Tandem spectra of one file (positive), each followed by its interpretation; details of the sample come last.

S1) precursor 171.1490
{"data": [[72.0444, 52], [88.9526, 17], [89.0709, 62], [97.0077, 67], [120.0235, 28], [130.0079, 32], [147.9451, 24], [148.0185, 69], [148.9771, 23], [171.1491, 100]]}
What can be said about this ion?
Tentative composition C9H19N2O+. This scan alone may not settle the call. RT 13 s.

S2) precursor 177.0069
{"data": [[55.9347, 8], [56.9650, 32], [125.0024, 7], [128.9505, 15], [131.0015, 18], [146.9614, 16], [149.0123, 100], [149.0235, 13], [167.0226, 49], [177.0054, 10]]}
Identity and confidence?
Reads as metal adduct ion. RT 14 s.

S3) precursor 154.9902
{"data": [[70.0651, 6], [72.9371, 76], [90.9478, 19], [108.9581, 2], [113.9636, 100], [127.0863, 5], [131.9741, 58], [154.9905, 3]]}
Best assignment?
Reads as inorganic or metal-containing ion. RT 14 s.

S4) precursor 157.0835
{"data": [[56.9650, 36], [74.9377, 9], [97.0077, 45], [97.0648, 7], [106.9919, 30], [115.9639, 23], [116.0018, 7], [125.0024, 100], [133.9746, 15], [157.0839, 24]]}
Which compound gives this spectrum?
Tentative composition C6H14NaO3+. This scan alone may not settle the call. Much of the strong signal is not assigned to this ion. RT 14 s.

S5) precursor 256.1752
{"data": [[89.0597, 100, "C4H9O2+"], [133.0858, 51, "C6H13O3+"], [176.9327, 10], [177.1124, 7, "C8H17O4+ (C2H9NO2 lost)"], [194.9434, 26], [209.9557, 12], [210.9521, 10], [232.9249, 9], [239.1488, 43, "C10H23O6+ (NH3 lost)"], [250.9337, 13]]}
Which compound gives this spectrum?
Likely pentaethylene glycol, OCCOCCOCCOCCOCCO (C10H22O6, [M+NH4]+). RT 14 s.
Ranked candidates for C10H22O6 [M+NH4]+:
  0.71 pentaethylene glycol, OCCOCCOCCOCCOCCO
  0.29 none of these

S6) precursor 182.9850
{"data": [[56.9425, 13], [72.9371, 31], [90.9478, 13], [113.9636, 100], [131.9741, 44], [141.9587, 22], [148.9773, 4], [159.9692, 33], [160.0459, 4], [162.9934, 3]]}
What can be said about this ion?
Reads as inorganic or metal-containing ion. RT 15 s.

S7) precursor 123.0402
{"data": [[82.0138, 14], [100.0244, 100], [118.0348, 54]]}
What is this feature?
Likely magnesium adduct ion: MgC4H7N2O+. RT 15 s.

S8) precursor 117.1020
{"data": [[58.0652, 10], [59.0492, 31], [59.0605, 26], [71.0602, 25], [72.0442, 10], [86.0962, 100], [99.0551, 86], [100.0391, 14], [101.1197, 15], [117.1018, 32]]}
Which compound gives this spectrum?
C5H13N2O+; most likely C5H12N2O as [M+H]+. No structure assigned. RT 17 s.

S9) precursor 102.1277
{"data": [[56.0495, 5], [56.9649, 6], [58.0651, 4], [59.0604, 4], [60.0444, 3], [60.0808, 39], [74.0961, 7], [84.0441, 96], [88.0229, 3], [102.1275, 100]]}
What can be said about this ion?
The ion is C6H16N+. This scan alone may not settle the call. RT 18 s.

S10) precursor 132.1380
{"data": [[58.0652, 32, "C3H8N+ (C4H10O lost)"], [68.0493, 7], [72.0554, 9], [72.0806, 35, "C4H10N+ (C3H8O lost)"], [86.0599, 34], [86.0962, 100, "C5H12N+ (C2H6O lost)"], [90.0546, 6], [90.0912, 71, "C4H12NO+ (C3H6 lost)"], [100.1118, 13, "C6H14N+ (CH4O lost)"], [132.1378, 99, "C7H18NO+ precursor"]]}
What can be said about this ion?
C7H18NO+; most likely C7H17NO as [M+H]+. No structure assigned. RT 18 s.
Ranked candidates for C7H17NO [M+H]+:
  0.13 N-methyl-N-propylpropan-1-amine oxide, CCC[N+](C)([O-])CCC (in silico)
  0.87 none of these

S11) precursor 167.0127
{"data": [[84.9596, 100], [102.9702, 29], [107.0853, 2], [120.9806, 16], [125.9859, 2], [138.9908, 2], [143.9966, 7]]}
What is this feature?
Reads as inorganic or metal-containing ion. RT 22 s.

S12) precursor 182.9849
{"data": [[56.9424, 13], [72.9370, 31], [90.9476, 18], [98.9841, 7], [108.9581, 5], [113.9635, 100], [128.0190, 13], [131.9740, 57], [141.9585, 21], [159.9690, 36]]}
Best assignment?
Reads as inorganic or metal-containing ion. RT 22 s.

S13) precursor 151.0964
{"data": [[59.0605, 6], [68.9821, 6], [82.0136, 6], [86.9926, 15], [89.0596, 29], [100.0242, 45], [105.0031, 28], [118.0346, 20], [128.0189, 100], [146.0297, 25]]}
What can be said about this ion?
The ion is C6H15O4+. Much of the strong signal is not assigned to this ion. RT 22 s.

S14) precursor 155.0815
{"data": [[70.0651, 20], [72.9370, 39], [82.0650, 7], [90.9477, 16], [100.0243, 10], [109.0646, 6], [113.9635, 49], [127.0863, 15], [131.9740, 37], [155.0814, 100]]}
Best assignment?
The ion is C7H11N2O2+. Much of the strong signal is not assigned to this ion. RT 23 s.

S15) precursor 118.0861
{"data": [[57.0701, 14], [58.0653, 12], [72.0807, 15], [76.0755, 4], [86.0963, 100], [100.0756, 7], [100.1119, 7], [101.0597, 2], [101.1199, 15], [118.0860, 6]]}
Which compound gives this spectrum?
The ion is C5H12NO2+. RT 25 s.

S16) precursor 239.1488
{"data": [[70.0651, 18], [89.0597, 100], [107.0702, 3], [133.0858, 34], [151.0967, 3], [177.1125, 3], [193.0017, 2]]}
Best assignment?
Low-mass fragments fit 89.0597 C4H9O2+, 70.0651 C4H8N+. Formula: undetermined. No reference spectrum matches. RT 26 s.

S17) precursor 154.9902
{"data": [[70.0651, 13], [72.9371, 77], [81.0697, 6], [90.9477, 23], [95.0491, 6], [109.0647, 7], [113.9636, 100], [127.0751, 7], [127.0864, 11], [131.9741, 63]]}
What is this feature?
Reads as inorganic or metal-containing ion. RT 28 s.

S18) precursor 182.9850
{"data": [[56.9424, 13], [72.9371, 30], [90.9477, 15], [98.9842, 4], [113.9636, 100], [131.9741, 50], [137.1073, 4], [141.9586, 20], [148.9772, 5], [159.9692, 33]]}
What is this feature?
Reads as inorganic or metal-containing ion. RT 28 s.

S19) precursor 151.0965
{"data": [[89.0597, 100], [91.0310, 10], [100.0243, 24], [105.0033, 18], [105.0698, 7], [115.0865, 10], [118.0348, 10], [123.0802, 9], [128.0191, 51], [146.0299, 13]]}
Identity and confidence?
Likely Triethylene glycol, OCCOCCOCCO (C6H14O4, [M+H]+). Much of the strong signal is not assigned to this ion. RT 28 s.

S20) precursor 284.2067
{"data": [[59.0492, 8, "C3H7O+"], [70.0650, 8], [73.0283, 29, "C3H5O2+"], [89.0597, 100, "C4H9O2+"], [90.0630, 9], [130.0648, 10], [133.0859, 66, "C6H13O3+"], [177.1117, 12], [195.1227, 8, "C8H19O5+ (C4H11NO lost)"], [239.1488, 65, "C10H23O6+ (C2H7N lost)"]]}
Which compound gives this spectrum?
C12H30NO6+; most likely C12H26O6 as [M+NH4]+. No structure assigned. Class: Organooxygen compounds. RT 28 s.
Ranked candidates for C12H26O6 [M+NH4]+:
  0.33 3,6,9,12,15-Pentaoxaheptadecan-1-ol, CCOCCOCCOCCOCCOCCO
  0.67 none of these

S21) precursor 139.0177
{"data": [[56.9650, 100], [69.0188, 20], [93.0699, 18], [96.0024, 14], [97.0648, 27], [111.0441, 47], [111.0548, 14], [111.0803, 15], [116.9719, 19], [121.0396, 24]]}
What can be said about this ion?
Formula: undetermined. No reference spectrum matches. RT 29 s.

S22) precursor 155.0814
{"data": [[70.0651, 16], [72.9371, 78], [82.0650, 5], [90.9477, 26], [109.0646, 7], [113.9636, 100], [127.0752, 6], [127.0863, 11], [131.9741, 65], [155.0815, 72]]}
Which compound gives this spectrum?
The ion is C7H11N2O2+. Much of the strong signal is not assigned to this ion. RT 30 s.

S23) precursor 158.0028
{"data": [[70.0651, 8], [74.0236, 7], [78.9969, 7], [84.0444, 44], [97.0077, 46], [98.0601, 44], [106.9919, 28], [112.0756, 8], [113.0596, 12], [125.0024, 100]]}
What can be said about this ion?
Formula: undetermined. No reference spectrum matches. RT 30 s.

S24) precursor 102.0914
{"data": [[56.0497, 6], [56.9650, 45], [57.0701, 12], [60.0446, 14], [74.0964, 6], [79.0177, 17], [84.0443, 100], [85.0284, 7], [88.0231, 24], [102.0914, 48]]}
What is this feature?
The ion is C5H12NO+. RT 31 s.

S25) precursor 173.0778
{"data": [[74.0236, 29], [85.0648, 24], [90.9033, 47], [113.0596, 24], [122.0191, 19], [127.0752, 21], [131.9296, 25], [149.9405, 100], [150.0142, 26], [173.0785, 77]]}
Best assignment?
Tentative composition C6H14NaO4+. Another ion of the same compound would help confirm this. Much of the strong signal is not assigned to this ion. RT 32 s.

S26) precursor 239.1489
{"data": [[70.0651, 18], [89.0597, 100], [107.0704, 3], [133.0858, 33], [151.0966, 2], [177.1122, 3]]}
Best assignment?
Low-mass fragments fit 89.0597 C4H9O2+, 70.0651 C4H8N+. Formula: undetermined. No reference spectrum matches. RT 32 s.

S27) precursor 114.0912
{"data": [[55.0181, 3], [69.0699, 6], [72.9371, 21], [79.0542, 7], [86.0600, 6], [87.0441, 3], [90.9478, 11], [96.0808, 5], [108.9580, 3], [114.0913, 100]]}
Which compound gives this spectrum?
The ion is C6H12NO+. May be an in-source fragment. RT 33 s.

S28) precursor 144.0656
{"data": [[84.0444, 100, "C4H6NO+ (C2H4O2 lost)"], [84.0808, 16], [84.9595, 15], [85.0648, 21, "C5H9O+ (CHNO2 lost)"], [98.0601, 8, "C5H8NO+ (CH2O2 lost)"], [98.0966, 8], [121.9661, 18], [122.0191, 24], [130.0499, 13, "C5H8NO3+ (CH2 lost)"], [144.0657, 23, "C6H10NO3+ precursor"]]}
What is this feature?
The ion is C6H10NO3+. RT 33 s.
Ranked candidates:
  0.30 Glutamic acid gamma methyl ester, COC(=O)CCC(N)C(=O)O as [M+H-H2O]+
  0.15 Methyl L-pyroglutamate, COC(=O)C1CCC(O)=N1 as [M+H]+
  0.03 O-Acetyl-L-homoserine, CC(=O)OCCC(N)C(=O)O as [M+H-H2O]+
  0.52 none of these

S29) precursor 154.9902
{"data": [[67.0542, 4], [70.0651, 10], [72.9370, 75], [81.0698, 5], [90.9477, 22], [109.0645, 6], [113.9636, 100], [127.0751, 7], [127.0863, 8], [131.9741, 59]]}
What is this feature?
Reads as inorganic or metal-containing ion. RT 33 s.

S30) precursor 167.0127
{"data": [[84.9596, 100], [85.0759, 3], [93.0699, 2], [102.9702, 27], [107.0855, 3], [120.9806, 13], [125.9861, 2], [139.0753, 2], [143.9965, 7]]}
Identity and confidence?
Reads as inorganic or metal-containing ion. RT 33 s.

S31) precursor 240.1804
{"data": [[70.0651, 18], [71.0683, 8], [73.0283, 24, "C3H5O2+"], [89.0597, 100, "C4H9O2+"], [90.0630, 47], [107.0700, 8, "C4H11O3+"], [117.0541, 6, "C5H9O3+"], [133.0858, 34], [134.0889, 18], [195.1226, 50, "C8H19O5+ (C2H7N lost)"]]}
What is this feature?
[M+NH4]+ of C10H22O5; a weak lead is 3,6,9,12-Tetraoxatetradecan-1-ol, CCOCCOCCOCCOCCO or something close to it. Class: Organooxygen compounds. RT 33 s.
Ranked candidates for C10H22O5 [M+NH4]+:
  0.43 3,6,9,12-Tetraoxatetradecan-1-ol, CCOCCOCCOCCOCCO
  0.57 none of these

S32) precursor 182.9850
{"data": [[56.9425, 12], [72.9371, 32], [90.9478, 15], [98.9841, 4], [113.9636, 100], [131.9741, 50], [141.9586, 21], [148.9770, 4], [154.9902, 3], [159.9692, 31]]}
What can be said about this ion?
Reads as inorganic or metal-containing ion. RT 34 s.

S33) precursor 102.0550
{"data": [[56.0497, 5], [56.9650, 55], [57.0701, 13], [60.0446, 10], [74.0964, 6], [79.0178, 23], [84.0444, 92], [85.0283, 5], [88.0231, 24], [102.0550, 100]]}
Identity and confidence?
C4H8NO2+; most likely C4H7NO2 as [M+H]+. No structure assigned. RT 35 s.

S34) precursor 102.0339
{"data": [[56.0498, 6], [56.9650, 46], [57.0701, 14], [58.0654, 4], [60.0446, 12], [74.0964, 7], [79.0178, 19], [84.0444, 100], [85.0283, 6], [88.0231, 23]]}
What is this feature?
Formula: undetermined. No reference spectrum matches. RT 35 s.

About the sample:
Source given for the study: community of bacterial strains
MS platform: Q Exactive Plus
Extract: ethyl acetate
Method: Q Exactive Plus, C18, positive mode
Setting: sponge inner cup
Medium: marine broth
Material: bacterial culture ethyl acetate extract
Data set: 18 Bacterial Strains Cliona Patera 03092020
